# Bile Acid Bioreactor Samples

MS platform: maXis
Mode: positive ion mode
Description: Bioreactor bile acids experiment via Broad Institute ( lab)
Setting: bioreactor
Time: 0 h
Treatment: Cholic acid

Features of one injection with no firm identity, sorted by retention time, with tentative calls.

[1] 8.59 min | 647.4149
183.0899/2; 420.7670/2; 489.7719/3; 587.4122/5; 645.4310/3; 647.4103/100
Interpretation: Ion formula C32H64KO10+; adduct and structure open. Another ion of the same compound would help confirm this.

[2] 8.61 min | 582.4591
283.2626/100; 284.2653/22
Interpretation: Likely CCCCCCCCCCCCCCCC(=O)OCCOCCOCCOCCOCCOCCOCCO or a close isomer (C30H60O9, [M+NH4]+). Estimated probability 0.74.
Fragment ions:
- 283.2626: C18H35O2+
Candidates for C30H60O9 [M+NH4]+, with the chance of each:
- CCCCCCCCCCCCCCCC(=O)OCCOCCOCCOCCOCCOCCOCCO, p=0.74
- something else, p=0.26

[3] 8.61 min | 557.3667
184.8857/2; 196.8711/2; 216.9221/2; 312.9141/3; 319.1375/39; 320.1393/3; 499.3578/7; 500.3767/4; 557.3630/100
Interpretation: [M+Na]+ of C28H54O9; a weak lead is CCCCCCCCCCCCCCCC(=O)OCCOCCOCCOCCOCCOCC(=O)O or something close to it. A better scan would help confirm this. Estimated probability 0.69.
Candidates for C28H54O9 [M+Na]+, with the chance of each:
- CCCCCCCCCCCCCCCC(=O)OCCOCCOCCOCCOCCOCC(=O)O, p=0.69
- something else, p=0.31

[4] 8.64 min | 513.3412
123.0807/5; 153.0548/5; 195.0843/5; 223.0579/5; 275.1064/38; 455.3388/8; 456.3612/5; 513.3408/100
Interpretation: Ion formula C26H50NaO8+; adduct and structure open. A better scan would help confirm this.

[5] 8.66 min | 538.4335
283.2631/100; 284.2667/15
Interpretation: Likely CCCCCCCCCCCCCCCC(=O)OCCOCCOCCOCCOCCOCCO or a close isomer (C28H56O8, [M+NH4]+). Estimated probability 0.72.
Fragment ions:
- 283.2631: C18H35O2+
Candidates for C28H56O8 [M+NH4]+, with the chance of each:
- CCCCCCCCCCCCCCCC(=O)OCCOCCOCCOCCOCCOCCO, p=0.72
- something else, p=0.28

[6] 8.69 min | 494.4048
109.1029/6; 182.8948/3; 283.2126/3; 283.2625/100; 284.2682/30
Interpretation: Ion formula C26H56NO7+; adduct and structure open. A better scan would help confirm this. Much of the strong signal is not assigned to this ion.

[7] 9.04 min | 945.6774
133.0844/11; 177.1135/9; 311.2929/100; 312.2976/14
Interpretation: Ion formula probably C48H97O17+. Another ion of the same compound would help confirm this. Estimated probability 0.72.
Fragment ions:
- 311.2929: C20H39O2+
- 177.1135: C8H17O4+
- 133.0844: C6H13O3+

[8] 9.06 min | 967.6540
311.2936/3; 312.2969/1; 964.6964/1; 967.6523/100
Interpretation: C48H96NaO17+; most likely C48H96O17 as [M+Na]+. No structure assigned. Another ion of the same compound would help confirm this. Estimated probability 0.78.
Fragment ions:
- 967.6523: C48H96NaO17+ precursor
- 311.2936: C20H39O2+

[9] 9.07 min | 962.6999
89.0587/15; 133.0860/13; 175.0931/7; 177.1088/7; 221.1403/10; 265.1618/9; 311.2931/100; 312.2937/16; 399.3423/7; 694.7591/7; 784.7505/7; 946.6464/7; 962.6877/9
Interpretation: C48H100NO17+; most likely C48H96O17 as [M+NH4]+. No structure assigned. Estimated probability 0.80.
Fragment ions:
- 962.6877: C48H100NO17+ precursor
- 399.3423: C24H47O4+
- 311.2931: C20H39O2+
- 221.1403: C10H21O5+
- 133.0860: C6H13O3+
- 89.0587: C4H9O2+
Candidates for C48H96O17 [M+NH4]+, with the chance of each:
- CCCCCCCCCCCCCCCCCC(=O)OCCOCCOCCOCCOCCOCCOCCOCCOCCOCCOCCOCCOCCOCCOCCO (in silico), p=0.16
- something else, p=0.84

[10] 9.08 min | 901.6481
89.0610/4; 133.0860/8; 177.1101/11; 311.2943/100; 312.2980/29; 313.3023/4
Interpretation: Ion formula probably C46H93O16+. Estimated probability 0.62.
Fragment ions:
- 311.2943: C20H39O2+
- 177.1101: C8H17O4+
- 133.0860: C6H13O3+
Candidates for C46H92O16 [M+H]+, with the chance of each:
- CCCCCCCCCCCCCCCCCC(=O)OCCOCCOCCOCCOCCOCCOCCOCCOCCOCCOCCOCCOCCOCCO, p=0.49
- something else, p=0.51

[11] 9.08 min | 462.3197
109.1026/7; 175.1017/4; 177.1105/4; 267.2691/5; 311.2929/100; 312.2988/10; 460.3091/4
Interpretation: Ion formula probably C27H44NO5+. A better scan would help confirm this. Estimated probability 0.71.
Fragment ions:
- 311.2929: C20H39O2+
- 267.2691: C18H35O+
- 109.1026: C8H13+
Candidates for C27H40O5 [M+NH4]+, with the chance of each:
- CC1CCC2(OC1)OC1CC3C4CCC5CC(O)CCC5(C)C4C(=O)C(=O)C3(C)C1C2C, p=0.06
- Nummularogenin, CC1CCC2(OC1)OC1CC3C4CCC5CC(O)C(=O)CC5(C)C4CC(=O)C3(C)C1C2C, p=0.04
- something else, p=0.90

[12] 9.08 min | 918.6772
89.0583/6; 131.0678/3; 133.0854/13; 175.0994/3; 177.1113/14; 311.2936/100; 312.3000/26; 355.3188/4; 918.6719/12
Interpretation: [M+NH4]+ of C46H92O16; a weak lead is CCCCCCCCCCCCCCCCCC(=O)OCCOCCOCCOCCOCCOCCOCCOCCOCCOCCOCCOCCOCCOCCO or something close to it. Estimated probability 0.67.
Fragment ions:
- 918.6719: C46H96NO16+ precursor
- 311.2936: C20H39O2+
- 177.1113: C8H17O4+
- 133.0854: C6H13O3+
- 89.0583: C4H9O2+
Candidates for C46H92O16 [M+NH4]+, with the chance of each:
- CCCCCCCCCCCCCCCCCC(=O)OCCOCCOCCOCCOCCOCCOCCOCCOCCOCCOCCOCCOCCOCCO, p=0.67
- something else, p=0.33

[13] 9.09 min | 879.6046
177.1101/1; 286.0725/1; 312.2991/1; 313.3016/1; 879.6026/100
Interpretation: Ion formula probably C44H88NaO15+. Another ion of the same compound would help confirm this. Estimated probability 0.72.
Fragment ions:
- 879.6026: C44H88NaO15+ precursor
- 177.1101: C8H17O4+

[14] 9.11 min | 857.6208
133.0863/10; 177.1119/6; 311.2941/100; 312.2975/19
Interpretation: Ion formula probably C44H89O15+. Estimated probability 0.73.
Fragment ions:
- 311.2941: C20H39O2+
- 177.1119: C8H17O4+
- 133.0863: C6H13O3+

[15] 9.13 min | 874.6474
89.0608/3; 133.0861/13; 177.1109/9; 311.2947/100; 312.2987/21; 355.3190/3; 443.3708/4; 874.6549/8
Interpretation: C44H92NO15+; most likely C44H88O15 as [M+NH4]+. No structure assigned. A better scan would help confirm this. Estimated probability 0.76.
Fragment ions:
- 874.6549: C44H92NO15+ precursor
- 311.2947: C20H39O2+
- 177.1109: C8H17O4+
- 133.0861: C6H13O3+
Candidates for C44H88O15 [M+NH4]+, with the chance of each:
- CCCCCCCCCCCCCCCCCC(=O)OCCOCCOCCOCCOCCOCCOCCOCCOCCOCCOCCOCCOCCO (in silico), p=0.16
- something else, p=0.84
